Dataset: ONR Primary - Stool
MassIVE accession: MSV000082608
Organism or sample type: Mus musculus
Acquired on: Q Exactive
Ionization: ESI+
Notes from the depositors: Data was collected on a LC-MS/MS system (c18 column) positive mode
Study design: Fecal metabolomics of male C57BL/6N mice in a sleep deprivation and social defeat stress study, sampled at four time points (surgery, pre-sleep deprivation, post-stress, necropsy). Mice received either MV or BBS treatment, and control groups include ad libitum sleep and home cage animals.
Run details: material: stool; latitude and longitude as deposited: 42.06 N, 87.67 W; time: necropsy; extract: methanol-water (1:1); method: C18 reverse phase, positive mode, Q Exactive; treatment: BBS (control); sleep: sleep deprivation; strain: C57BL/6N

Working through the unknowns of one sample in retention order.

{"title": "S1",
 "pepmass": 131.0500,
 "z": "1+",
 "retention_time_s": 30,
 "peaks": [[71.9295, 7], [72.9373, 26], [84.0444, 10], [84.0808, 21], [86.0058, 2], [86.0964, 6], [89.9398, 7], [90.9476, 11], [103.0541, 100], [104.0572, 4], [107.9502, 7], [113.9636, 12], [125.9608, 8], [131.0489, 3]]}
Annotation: Neutral losses: CO to 103.0541. Small ions: 103.0541 C8H7+, 84.0808 C5H10N+. Commonly read as 84.0808 (lysine or pipecolate immonium), though other structures fit.

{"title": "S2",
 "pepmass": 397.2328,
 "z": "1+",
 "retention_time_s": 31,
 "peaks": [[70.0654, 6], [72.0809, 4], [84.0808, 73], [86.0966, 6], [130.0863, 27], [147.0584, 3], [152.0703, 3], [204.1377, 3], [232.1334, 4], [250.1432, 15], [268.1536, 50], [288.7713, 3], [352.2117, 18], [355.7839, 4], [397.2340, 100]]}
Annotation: Neutral losses: CH3NO to 352.2117. Candidate ion formulas, none certain: C20H33N2O6+, score 0.65. Top candidate: [M+H]+ of C20H32N2O6. Assuming C20H33N2O6+: fragment formulas: 352.2117 C19H30NO5+, 268.1536 C14H22NO4+, 250.1432 C14H20NO3+, 232.1334 C14H18NO2+, 204.1377 C13H18NO+, 152.0703 C8H10NO2+, 130.0863 C6H12NO2+, 86.0966 C5H12N+, 84.0808 C5H10N+, 72.0809 C4H10N+, 70.0654 C4H8N+.

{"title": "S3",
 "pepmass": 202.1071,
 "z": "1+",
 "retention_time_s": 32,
 "peaks": [[55.0182, 3], [56.0498, 3], [57.0702, 3], [69.0699, 7, "C5H9+"], [70.0289, 3], [70.0653, 6, "C4H8N+"], [72.0445, 14, "C3H6NO+"], [73.0286, 16, "C3H5O2+"], [84.0809, 3], [85.0647, 10, "C5H9O+"], [86.0598, 3], [86.0964, 22, "C5H12N+"], [88.0388, 3], [90.0547, 3], [95.0489, 8, "C6H7O+"], [96.0804, 3], [98.0236, 22, "C4H4NO2+"], [100.0394, 12, "C4H6NO2+"], [100.0753, 10, "C5H10NO+"], [116.0339, 21, "C4H6NO3+ (*C(=O)NCCC(=O)O)"], [124.0755, 28, "C7H10NO+ loss of C2H6O3"], [132.1016, 7, "C6H14NO2+ loss of C3H2O2"], [138.0911, 16, "C8H12NO+ loss of CH2O2 + H2O"], [138.1275, 3], [142.0859, 36, "C7H12NO2+ loss of C2H4O2"], [146.0807, 18, "C6H12NO3+ (*NC(=O)C(O)C(C)(C)CO)"], [156.1020, 10, "C8H14NO2+ loss of CH2O2"], [156.1381, 100], [160.0964, 10, "C7H14NO3+ loss of C2H2O"], [162.0544, 12], [166.0858, 4], [174.0544, 7], [174.1125, 3], [184.0968, 33, "C9H14NO3+ loss of H2O"], [184.1325, 4], [202.1068, 93, "C9H16NO4+ (precursor)"]]}
Annotation: [M+H-H2O]+ of C9H17NO5, probably pantothenic acid, CC(C)(CO)C(O)C(=O)NCCC(=O)O. Likely class: Organooxygen compounds. Confidence 0.83.
Candidates for C9H17NO5 [M+H-H2O]+, with the chance of each: pantothenic acid, CC(C)(CO)C(O)C(=O)NCCC(=O)O 0.83 | something else 0.17

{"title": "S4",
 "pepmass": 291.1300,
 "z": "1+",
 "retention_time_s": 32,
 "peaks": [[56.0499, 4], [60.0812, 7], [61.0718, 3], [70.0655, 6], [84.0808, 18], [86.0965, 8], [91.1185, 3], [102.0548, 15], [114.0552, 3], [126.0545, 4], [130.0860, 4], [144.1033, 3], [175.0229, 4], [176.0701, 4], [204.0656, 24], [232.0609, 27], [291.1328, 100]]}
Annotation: Small ions: 114.0552 C5H8NO2+, 102.0548 C4H8NO2+, 86.0965 C5H12N+, 84.0808 C5H10N+, 70.0655 C4H8N+, 60.0812 C3H10N+, 56.0499 C3H6N+. Commonly read as 86.0965 (leucine or isoleucine immonium), 84.0808 (lysine or pipecolate immonium), 70.0655 (proline immonium), though other structures fit.

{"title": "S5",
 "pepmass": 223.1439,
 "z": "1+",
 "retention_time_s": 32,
 "peaks": [[55.0546, 15, "C4H7+"], [58.0657, 2, "C3H8N+"], [70.0653, 5, "C4H8N+"], [83.0490, 3, "C5H7O+"], [84.0808, 19, "C5H10N+"], [87.0441, 3, "C4H7O2+"], [90.0548, 6, "C3H8NO2+"], [97.0750, 2, "C5H9N2+"], [101.0595, 24, "C5H9O2+"], [123.0441, 5, "C7H7O2+"], [123.0914, 43, "C7H11N2+"], [130.0850, 3], [134.0966, 3, "C9H12N+ loss of C3H7NO2"], [136.0618, 4], [137.0605, 3, "C8H9O2+ loss of C4H10N2"], [137.1071, 4, "C8H13N2+ loss of C4H6O2"], [150.0556, 4, "C8H8NO2+ loss of C4H11N"], [164.0704, 3, "C9H10NO2+ loss of C3H9N"], [165.0551, 4], [178.0489, 5], [178.0868, 10, "C10H12NO2+ loss of C2H7N"], [178.1223, 4, "C11H16NO+ loss of CH3NO"], [180.1035, 3], [205.0972, 6], [223.1436, 100, "C12H19N2O2+ (precursor)"]]}
Annotation: Tentative composition C12H19N2O2+. Confidence 0.64.

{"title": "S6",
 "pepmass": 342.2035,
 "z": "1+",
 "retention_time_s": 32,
 "peaks": [[68.0900, 5], [70.0654, 100, "C4H8N+"], [74.0682, 8], [84.0808, 42, "C5H10N+"], [86.0965, 8, "C5H12N+"], [95.8956, 6], [110.0711, 72, "C5H8N3+"], [116.0702, 13, "C5H10NO2+"], [129.1019, 9, "C6H13N2O+"], [130.0870, 8, "C6H12NO2+"], [132.0656, 9, "C5H10NO3+"], [156.0767, 36, "C6H10N3O2+"], [296.1605, 16, "C14H22N3O4+ loss of C2H6O"], [319.1738, 7], [342.2011, 91, "C16H28N3O5+ (precursor)"]]}
Annotation: Tentative composition C16H28N3O5+. Another ion of the same compound would help confirm this. Confidence 0.54.

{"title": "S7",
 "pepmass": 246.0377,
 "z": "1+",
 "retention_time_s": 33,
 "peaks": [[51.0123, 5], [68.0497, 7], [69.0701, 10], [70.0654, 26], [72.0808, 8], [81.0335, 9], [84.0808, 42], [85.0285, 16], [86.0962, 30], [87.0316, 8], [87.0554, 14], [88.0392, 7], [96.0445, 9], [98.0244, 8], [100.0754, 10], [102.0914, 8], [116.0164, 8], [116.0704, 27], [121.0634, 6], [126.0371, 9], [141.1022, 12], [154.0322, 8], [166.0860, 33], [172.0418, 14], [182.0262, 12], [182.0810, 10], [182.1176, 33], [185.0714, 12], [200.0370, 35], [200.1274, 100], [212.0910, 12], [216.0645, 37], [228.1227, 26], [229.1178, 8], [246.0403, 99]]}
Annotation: Small ions: 98.0244 C4H4NO2+, 96.0445 C5H6NO+, 88.0392 C3H6NO2+, 87.0554 C3H7N2O+, 85.0285 C4H5O2+, 81.0335 C5H5O+, 68.0497 C4H6N+.

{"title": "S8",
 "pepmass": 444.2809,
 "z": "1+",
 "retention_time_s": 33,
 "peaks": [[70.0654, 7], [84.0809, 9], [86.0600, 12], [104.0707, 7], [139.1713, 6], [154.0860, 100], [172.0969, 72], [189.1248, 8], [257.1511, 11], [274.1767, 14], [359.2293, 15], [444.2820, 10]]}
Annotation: Small ions: 172.0969 C8H14NO3+, 154.0860 C8H12NO2+, 104.0707 C4H10NO2+, 86.0600 C4H8NO+, 84.0809 C5H10N+, 70.0654 C4H8N+.

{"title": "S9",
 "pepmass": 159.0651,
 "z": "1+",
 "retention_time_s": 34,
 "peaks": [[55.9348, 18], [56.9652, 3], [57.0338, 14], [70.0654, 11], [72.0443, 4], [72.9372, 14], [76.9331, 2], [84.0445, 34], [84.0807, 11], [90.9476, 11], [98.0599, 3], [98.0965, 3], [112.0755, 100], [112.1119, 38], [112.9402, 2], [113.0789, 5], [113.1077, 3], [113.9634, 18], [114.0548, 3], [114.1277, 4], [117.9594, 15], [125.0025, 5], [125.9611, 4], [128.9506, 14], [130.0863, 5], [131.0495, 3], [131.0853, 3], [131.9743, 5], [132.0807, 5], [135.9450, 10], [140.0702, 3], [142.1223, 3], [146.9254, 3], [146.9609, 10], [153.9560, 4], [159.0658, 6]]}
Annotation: Small ions: 84.0445 C4H6NO+, 57.0338 C3H5O+. Commonly read as 84.0445 (glutamate or glutamine fragment), though other structures fit.

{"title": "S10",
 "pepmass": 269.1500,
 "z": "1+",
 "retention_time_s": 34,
 "peaks": [[65.9970, 4, "C3NO+"], [66.0837, 4], [70.0655, 27, "C4H8N+"], [84.0808, 27, "C5H10N+"], [85.0281, 6, "C4H5O2+"], [98.0599, 6, "C5H8NO+"], [101.0598, 10, "C5H9O2+"], [110.0713, 28], [112.0755, 7], [124.0756, 20, "C7H10NO+"], [129.0464, 6], [130.0860, 8, "C6H12NO2+"], [140.0706, 8, "C7H10NO2+"], [151.0624, 51, "C8H9NO2+•"], [152.0705, 12, "C8H10NO2+"], [156.0765, 9], [166.0866, 5, "C9H12NO2+"], [169.0974, 8, "C8H13N2O2+"], [170.0807, 8, "C8H12NO3+ loss of C5H9NO"], [207.1131, 7, "C11H15N2O2+ loss of C2H6O2"], [236.0225, 6], [251.1387, 7, "C13H19N2O3+ loss of H2O"], [269.1491, 100, "C13H21N2O4+ (precursor)"]]}
Annotation: Tentative composition C13H21N2O4+. Confidence 0.70.
Candidates for C13H20N2O4 [M+H]+, with the chance of each: Cc1ncc(CO)c(CNC(C(=O)O)C(C)C)c1O 0.20 | something else 0.80

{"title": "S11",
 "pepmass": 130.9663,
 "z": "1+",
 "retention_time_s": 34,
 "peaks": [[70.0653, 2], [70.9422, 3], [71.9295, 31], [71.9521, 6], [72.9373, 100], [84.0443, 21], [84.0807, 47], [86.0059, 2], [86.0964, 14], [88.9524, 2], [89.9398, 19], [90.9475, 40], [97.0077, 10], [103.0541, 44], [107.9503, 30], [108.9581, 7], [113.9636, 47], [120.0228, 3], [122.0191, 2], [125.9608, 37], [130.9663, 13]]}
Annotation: Likely iron adduct ion: FeC2H5NO2+. Confidence 0.97.

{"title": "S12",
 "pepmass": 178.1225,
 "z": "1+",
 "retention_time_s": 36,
 "peaks": [[58.0657, 12, "C3H8N+"], [79.0545, 4, "C6H7+ loss of C5H9NO"], [88.0215, 8], [91.0540, 6, "C7H7+ loss of C4H9NO"], [105.0696, 3, "C8H9+ loss of C3H7NO"], [108.8646, 4], [119.0488, 30, "C8H7O+ loss of C3H9N"], [119.0851, 5, "C9H11+ loss of C2H5NO"], [132.0440, 4], [132.0809, 23, "C9H10N+ loss of C2H6O"], [133.0315, 6], [133.0645, 6, "C9H9O+ loss of C2H7N"], [134.0966, 4, "C9H12N+ loss of C2H4O"], [141.1608, 3], [150.0551, 17], [151.0751, 4], [160.0394, 20], [160.0754, 21], [178.1222, 100, "C11H16NO+ (precursor)"]]}
Annotation: Likely formula C11H15NO ([M+H]+, ion C11H16NO+). This scan alone may not settle the call. Confidence 0.80.

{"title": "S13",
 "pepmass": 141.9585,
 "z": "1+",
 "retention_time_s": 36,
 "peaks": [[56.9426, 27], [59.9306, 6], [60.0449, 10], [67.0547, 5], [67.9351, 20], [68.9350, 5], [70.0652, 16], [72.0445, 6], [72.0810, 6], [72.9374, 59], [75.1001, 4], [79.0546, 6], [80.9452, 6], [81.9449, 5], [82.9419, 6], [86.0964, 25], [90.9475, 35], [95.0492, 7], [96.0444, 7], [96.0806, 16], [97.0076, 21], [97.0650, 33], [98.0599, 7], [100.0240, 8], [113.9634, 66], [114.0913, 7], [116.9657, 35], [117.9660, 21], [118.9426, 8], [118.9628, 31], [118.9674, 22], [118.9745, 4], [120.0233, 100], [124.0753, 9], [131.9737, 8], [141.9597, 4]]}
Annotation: Likely iron adduct ion: FeC3H4NO2+. Confidence 0.97.

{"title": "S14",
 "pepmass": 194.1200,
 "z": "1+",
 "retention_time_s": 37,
 "peaks": [[58.0655, 17, "C3H8N+"], [89.0597, 2], [133.0282, 2], [135.0439, 57, "C8H7O2+ loss of C3H9N"], [136.0462, 2], [149.0598, 1], [166.0851, 1], [172.1924, 1], [194.1173, 100, "C11H16NO2+ (precursor)"]]}
Annotation: Likely formula C11H15NO2 ([M+H]+, ion C11H16NO2+). Confidence 0.82.
Candidates for C11H15NO2 [M+H]+, with the chance of each: Butyl 4-aminobenzoate, CCCCOC(=O)c1ccc(N)cc1 0.20 | pentyl pyridine-4-carboxylate, CCCCCOC(=O)c1ccncc1 0.04 | something else 0.76

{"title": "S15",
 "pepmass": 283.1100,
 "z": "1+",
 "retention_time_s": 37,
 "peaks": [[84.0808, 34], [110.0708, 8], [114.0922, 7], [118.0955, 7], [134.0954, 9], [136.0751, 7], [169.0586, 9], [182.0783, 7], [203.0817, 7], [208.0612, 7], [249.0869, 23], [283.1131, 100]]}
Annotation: Small ions: 84.0808 C5H10N+. Commonly read as 84.0808 (lysine or pipecolate immonium), though other structures fit.
